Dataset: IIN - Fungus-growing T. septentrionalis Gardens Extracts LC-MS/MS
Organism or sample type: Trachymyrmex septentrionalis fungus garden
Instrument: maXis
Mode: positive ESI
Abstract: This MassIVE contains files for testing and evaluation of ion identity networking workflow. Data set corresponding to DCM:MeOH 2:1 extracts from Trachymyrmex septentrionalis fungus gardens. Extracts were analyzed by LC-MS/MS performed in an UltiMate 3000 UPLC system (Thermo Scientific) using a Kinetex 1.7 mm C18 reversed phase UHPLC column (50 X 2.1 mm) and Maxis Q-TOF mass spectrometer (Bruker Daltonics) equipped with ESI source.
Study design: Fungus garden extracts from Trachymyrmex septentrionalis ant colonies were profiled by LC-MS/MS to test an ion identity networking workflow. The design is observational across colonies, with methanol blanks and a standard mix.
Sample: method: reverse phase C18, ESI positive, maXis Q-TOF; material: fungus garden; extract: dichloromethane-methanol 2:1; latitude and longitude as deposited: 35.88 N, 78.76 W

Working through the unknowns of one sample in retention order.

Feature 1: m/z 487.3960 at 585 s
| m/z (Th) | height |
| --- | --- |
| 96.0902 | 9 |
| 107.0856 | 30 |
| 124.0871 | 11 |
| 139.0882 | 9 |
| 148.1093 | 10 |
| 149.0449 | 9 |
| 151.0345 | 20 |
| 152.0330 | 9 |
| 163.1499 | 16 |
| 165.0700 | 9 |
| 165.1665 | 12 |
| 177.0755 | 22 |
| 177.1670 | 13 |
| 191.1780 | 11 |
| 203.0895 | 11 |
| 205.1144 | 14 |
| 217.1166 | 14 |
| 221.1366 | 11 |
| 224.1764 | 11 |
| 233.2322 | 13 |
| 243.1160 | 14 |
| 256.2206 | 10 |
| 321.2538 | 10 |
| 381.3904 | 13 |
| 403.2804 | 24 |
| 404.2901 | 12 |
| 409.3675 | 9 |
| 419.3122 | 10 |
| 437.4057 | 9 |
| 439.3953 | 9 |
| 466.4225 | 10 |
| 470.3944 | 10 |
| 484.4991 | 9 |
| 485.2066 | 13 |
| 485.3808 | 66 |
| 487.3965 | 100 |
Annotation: Neutral losses: CH4S to 439.3953. By mass alone: 107.0856 C8H11+. No formula scored well. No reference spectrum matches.

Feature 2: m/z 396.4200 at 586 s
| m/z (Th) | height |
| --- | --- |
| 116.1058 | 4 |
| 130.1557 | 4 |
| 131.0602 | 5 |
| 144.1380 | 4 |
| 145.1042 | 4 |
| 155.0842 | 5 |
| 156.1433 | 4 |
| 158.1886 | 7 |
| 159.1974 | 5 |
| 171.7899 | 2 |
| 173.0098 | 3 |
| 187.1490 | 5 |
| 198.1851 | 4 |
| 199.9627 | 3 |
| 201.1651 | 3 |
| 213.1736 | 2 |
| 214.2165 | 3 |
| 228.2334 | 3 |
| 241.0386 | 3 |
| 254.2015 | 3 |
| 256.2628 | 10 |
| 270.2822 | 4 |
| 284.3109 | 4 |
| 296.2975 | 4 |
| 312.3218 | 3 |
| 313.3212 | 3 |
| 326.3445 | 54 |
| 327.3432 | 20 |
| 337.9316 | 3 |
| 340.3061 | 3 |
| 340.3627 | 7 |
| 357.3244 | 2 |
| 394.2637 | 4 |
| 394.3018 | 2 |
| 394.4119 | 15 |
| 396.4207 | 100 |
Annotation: Tentative composition C26H54NO+.

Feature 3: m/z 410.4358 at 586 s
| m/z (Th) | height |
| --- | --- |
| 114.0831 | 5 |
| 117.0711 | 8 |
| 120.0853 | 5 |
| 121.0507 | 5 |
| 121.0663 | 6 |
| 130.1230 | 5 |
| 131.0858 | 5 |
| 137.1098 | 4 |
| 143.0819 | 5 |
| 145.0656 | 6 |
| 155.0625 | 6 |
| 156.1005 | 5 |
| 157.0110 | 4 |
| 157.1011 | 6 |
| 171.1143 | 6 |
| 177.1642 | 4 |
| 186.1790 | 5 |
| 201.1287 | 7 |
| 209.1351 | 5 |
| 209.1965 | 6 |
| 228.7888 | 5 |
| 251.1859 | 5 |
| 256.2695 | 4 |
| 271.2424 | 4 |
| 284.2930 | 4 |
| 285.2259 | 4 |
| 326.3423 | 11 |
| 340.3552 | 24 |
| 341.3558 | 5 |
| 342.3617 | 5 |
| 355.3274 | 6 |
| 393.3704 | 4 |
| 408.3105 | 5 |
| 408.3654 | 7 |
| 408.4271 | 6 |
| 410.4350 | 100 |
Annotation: Ion formula C27H56NO+; adduct and structure open. A better scan would help confirm this.

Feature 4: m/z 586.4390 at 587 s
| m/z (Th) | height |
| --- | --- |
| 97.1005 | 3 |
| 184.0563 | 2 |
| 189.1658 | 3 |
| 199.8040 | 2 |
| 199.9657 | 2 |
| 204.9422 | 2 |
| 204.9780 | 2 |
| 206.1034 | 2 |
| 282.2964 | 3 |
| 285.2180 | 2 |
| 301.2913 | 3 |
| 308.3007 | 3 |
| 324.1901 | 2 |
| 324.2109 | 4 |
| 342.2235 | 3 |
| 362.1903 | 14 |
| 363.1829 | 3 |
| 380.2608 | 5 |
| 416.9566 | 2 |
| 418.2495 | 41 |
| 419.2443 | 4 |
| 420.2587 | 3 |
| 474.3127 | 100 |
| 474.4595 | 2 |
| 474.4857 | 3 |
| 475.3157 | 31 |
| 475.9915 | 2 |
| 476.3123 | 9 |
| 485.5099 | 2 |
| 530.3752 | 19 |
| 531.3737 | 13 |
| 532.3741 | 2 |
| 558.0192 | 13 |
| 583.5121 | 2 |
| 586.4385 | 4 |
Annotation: Likely formula C36H60NO3P ([M+H]+, ion C36H61NO3P+). Class: Benzene and substituted derivatives. (p = 0.78).
Structure candidates for C36H60NO3P [M+H]+, most likely first: CCCCN(CCCC)P(=O)(Oc1ccc(C(C)(C)C)cc1C(C)(C)C)Oc1ccc(C(C)(C)C)cc1C(C)(C)C (in silico) 11%; CC(C)(C)c1cc(C(C)(C)C)c(OP(N)(=O)Oc2c(C(C)(C)C)cc(C(C)(C)C)cc2C(C)(C)C)c(C(C)(C)C)c1 (in silico) 3%; other 86%
Annotated peaks: 586.4385 = C36H61NO3P+ (precursor); 530.3752 = C32H53NO3P+ (C4H8 lost); 474.3127 = C28H45NO3P+; 418.2495 = C24H37NO3P+; 362.1903 = C20H29NO3P+

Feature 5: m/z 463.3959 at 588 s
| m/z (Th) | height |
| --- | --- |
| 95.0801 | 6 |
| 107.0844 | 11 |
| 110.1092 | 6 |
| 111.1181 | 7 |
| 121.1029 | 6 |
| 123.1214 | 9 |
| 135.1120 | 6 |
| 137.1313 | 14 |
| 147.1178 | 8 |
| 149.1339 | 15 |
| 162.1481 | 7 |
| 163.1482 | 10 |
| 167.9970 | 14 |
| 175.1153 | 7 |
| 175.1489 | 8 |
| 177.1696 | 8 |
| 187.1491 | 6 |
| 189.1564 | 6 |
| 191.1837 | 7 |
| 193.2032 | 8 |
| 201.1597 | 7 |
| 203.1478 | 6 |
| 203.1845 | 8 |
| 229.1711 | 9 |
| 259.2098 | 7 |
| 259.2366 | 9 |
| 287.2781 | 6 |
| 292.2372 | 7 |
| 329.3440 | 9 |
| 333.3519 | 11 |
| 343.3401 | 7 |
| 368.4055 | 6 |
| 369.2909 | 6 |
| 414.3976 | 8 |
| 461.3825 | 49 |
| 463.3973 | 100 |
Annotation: By mass alone: 163.1482 C12H19+, 162.1481 C8H20NO2+, 147.1178 C11H15+, 135.1120 C5H15N2O2+, 111.1181 C8H15+. No formula scored well. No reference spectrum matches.

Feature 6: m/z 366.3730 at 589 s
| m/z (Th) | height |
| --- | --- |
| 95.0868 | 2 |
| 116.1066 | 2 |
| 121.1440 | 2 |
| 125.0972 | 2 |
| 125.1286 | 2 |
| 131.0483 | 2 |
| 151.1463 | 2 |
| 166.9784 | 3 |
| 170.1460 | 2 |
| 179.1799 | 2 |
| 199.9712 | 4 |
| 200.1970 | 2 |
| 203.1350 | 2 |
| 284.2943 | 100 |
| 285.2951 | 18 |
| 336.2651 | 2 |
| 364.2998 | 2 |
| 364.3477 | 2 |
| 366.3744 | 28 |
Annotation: Tentative composition C24H48NO+. A better scan would help confirm this. (p = 0.77).
Annotated peaks: 366.3744 = C24H48NO+ (precursor); 284.2943 = C18H38NO+ (C6H10 lost)

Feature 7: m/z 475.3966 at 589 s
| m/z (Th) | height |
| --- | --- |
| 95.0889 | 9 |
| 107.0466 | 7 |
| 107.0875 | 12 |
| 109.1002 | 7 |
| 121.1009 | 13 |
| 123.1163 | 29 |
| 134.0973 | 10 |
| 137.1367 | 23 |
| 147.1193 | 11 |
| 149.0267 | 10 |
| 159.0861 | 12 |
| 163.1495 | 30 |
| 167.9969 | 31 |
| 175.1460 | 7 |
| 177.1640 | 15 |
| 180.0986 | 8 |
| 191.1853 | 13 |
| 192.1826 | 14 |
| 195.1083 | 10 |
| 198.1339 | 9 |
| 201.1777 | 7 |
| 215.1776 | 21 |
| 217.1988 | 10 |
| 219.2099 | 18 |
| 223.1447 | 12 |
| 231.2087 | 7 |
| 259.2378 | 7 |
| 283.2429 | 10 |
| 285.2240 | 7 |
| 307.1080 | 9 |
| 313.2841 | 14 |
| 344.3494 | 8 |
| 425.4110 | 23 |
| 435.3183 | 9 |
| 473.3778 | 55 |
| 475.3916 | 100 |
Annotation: By mass alone: 134.0973 C9H12N+, 121.1009 C9H13+. No formula scored well. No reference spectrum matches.

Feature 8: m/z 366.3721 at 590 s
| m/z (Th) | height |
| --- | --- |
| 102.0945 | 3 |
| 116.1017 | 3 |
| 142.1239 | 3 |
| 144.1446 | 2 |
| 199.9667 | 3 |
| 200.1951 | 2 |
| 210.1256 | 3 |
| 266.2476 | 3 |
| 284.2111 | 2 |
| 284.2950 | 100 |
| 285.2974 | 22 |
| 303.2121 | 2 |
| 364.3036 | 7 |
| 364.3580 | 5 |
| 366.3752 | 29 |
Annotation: Tentative composition C24H48NO+. A better scan would help confirm this. (p = 0.77).
Annotated peaks: 366.3752 = C24H48NO+ (precursor); 284.2950 = C18H38NO+ (C6H10 lost)
